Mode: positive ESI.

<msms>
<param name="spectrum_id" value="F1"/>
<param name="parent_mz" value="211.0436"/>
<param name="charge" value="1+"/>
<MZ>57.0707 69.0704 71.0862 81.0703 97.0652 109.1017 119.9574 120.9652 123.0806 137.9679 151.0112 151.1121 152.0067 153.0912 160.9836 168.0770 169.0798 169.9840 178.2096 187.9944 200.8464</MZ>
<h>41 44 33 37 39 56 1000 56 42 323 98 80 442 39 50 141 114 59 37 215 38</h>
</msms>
No confident match or formula. Retention 365 s.

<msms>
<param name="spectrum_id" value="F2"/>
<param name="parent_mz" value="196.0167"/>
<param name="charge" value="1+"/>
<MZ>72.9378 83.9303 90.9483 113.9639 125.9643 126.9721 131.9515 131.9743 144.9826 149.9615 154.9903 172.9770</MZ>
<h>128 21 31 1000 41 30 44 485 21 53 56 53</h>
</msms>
Likely inorganic or metal-containing ion. Confidence 0.80. Retention 346 s.

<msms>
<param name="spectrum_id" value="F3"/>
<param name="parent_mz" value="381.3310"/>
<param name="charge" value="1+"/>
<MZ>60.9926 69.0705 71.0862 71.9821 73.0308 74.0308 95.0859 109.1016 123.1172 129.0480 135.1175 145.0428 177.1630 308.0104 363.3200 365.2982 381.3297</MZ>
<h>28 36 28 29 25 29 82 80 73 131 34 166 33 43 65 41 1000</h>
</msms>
Small ions: 135.1175 C10H15+, 123.1172 C9H15+, 109.1016 C8H13+, 95.0859 C7H11+, 71.0862 C5H11+, 69.0705 C5H9+. Retention 364 s.

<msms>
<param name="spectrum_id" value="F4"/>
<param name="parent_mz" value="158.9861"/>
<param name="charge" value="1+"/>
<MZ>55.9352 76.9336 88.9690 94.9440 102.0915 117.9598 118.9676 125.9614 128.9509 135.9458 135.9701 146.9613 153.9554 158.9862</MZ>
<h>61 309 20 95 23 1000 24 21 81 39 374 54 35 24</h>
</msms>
Likely inorganic or metal-containing ion. Confidence 0.80. Retention 356 s.

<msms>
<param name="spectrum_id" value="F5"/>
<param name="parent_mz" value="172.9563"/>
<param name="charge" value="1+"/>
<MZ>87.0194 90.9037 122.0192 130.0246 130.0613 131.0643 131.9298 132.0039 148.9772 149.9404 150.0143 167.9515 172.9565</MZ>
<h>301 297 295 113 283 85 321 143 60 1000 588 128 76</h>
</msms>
Likely iron adduct ion: FeC4H6N2Cl+. Confidence 0.88. Retention 362 s.

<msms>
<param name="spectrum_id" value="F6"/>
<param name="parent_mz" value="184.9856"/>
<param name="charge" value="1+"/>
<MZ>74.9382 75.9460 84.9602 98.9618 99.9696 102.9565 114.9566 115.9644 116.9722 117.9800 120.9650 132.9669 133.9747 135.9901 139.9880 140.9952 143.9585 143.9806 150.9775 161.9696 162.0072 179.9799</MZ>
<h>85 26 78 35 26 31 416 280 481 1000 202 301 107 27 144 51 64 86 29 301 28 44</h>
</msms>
Likely inorganic or metal-containing ion. Confidence 0.80. Retention 341 s.

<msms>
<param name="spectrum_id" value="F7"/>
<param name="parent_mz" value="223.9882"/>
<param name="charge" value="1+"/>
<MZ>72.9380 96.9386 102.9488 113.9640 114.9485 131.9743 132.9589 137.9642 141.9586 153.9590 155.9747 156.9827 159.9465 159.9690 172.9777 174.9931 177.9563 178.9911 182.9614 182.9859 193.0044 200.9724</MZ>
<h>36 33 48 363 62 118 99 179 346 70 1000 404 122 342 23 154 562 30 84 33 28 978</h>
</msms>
Likely inorganic or metal-containing ion. Confidence 0.80. Retention 375 s.

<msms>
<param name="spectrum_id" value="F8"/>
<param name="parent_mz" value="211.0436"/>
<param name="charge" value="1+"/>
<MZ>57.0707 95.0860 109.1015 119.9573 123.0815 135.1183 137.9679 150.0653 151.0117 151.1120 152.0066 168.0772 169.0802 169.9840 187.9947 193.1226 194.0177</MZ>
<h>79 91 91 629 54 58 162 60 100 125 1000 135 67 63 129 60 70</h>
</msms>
Candidate ion formulas, none certain: C6H16BrN2O+, score 0.08. Retention 334 s.

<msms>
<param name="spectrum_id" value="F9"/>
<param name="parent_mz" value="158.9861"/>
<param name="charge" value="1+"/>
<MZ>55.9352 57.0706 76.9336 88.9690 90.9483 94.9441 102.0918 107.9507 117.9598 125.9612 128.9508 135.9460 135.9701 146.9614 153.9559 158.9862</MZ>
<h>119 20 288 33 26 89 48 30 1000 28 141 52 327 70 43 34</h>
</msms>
Likely inorganic or metal-containing ion. Confidence 0.80. Retention 341 s.

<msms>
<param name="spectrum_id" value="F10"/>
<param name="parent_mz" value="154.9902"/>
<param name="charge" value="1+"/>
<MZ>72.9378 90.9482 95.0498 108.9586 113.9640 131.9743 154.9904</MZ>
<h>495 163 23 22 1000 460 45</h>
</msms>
Likely inorganic or metal-containing ion. Confidence 0.80. Retention 334 s.

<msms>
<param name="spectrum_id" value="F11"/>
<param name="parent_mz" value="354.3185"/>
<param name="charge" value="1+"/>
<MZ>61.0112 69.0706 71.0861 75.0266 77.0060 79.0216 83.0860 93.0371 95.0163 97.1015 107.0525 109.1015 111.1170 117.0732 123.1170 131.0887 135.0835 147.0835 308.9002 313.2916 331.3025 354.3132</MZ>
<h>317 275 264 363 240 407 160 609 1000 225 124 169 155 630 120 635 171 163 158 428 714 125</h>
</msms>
Small ions: 123.1170 C9H15+, 111.1170 C8H15+, 109.1015 C8H13+, 97.1015 C7H13+, 83.0860 C6H11+, 71.0861 C5H11+, 69.0706 C5H9+. Retention 367 s.

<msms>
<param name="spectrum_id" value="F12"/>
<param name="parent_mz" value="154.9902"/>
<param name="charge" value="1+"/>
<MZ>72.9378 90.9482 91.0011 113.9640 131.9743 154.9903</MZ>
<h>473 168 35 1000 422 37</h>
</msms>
Likely inorganic or metal-containing ion. Confidence 0.80. Retention 350 s.

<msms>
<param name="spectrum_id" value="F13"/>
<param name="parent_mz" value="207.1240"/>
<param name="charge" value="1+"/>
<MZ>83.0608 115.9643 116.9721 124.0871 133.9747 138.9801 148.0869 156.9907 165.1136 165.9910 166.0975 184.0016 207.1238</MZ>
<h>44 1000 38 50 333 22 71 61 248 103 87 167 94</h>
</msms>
Ion formula C10H15N4O+; adduct and structure open. This scan alone may not settle the call. Some main peaks are unassigned, so the spectrum may be mixed. Retention 333 s.

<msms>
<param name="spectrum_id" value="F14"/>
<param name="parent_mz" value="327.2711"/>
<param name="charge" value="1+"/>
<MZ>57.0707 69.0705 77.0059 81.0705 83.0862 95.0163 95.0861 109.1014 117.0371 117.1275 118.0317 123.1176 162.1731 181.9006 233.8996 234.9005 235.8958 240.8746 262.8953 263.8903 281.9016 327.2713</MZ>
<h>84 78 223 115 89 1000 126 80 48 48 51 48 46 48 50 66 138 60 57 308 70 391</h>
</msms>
Small ions: 109.1014 C8H13+, 95.0861 C7H11+, 83.0862 C6H11+, 81.0705 C6H9+, 69.0705 C5H9+. Retention 364 s.

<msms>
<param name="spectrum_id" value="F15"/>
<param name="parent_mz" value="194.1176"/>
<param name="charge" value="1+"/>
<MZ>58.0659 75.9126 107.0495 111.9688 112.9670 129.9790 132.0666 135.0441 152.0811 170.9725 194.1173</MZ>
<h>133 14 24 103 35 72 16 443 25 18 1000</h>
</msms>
Ion formula C11H16NO2+; adduct and structure open. This scan alone may not settle the call. Confidence 0.97. Retention 351 s.
Fragment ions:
  194.1173 C11H16NO2+ (precursor)
  135.0441 C8H7O2+ (C3H9N lost)
  107.0495 C7H7O+ (C4H9NO lost)
  58.0659 C3H8N+
Possible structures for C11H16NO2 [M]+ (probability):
  (4-carboxyphenyl)methyl-trimethylazanium, C[N+](C)(C)Cc1ccc(C(=O)O)cc1, p=0.47
  something else, p=0.53

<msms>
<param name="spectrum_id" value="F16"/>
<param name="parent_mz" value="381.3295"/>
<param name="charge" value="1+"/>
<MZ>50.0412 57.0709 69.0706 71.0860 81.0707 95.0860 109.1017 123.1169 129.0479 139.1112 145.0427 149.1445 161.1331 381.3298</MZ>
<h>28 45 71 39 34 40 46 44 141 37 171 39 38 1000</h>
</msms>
Small ions: 161.1331 C12H17+, 123.1169 C9H15+, 109.1017 C8H13+, 95.0860 C7H11+, 81.0707 C6H9+, 71.0860 C5H11+, 69.0706 C5H9+. Retention 348 s.

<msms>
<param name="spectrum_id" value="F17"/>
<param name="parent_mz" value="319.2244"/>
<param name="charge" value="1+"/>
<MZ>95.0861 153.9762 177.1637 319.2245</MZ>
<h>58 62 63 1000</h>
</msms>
Best ion formula, uncertain: C18H32NaO3+. This ion alone may not settle the call. Confidence 0.86. Retention 325 s.
Fragment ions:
  319.2245 C18H32NaO3+ (precursor)
  177.1637 C13H21+
  95.0861 C7H11+

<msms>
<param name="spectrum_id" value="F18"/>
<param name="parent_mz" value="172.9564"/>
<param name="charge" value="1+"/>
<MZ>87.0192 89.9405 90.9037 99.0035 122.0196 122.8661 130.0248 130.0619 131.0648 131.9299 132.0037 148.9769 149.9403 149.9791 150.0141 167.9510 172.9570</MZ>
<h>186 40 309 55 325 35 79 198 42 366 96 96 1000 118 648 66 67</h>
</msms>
Likely inorganic or metal-containing ion. This scan alone may not settle the call. Confidence 0.78. Retention 331 s.

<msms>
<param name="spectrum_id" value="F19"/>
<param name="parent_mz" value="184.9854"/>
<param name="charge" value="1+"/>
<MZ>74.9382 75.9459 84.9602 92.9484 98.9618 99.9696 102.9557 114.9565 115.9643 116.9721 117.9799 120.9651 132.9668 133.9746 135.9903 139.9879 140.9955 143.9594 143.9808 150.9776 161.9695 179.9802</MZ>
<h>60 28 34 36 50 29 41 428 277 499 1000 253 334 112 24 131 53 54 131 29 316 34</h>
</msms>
Likely inorganic or metal-containing ion. Confidence 0.80. Retention 371 s.

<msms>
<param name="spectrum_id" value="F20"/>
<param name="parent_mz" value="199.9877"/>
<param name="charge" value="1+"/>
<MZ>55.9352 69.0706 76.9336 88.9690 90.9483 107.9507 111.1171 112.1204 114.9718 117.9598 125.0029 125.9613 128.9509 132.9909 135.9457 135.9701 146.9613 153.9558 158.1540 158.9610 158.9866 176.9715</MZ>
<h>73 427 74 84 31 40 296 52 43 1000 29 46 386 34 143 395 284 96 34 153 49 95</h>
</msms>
Likely inorganic or metal-containing ion. Confidence 0.80. Retention 358 s.

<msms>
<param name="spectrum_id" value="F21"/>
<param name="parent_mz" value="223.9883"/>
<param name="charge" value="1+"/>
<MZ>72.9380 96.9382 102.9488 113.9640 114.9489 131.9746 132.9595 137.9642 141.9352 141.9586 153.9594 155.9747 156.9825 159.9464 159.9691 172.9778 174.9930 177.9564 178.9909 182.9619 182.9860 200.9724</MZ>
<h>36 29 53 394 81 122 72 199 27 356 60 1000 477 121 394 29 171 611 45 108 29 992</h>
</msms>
Likely inorganic or metal-containing ion. Confidence 0.80. Retention 344 s.

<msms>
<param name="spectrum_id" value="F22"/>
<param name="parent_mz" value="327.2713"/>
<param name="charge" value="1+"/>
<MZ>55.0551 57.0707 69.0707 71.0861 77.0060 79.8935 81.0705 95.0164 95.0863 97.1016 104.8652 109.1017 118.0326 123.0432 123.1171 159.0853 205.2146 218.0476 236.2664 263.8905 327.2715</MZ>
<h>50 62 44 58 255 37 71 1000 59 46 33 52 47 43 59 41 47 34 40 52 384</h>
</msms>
Small ions: 123.1171 C9H15+, 109.1017 C8H13+, 95.0863 C7H11+, 81.0705 C6H9+, 71.0861 C5H11+. Retention 334 s.

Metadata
Acquired on: Q Exactive
Run type: blank
Method: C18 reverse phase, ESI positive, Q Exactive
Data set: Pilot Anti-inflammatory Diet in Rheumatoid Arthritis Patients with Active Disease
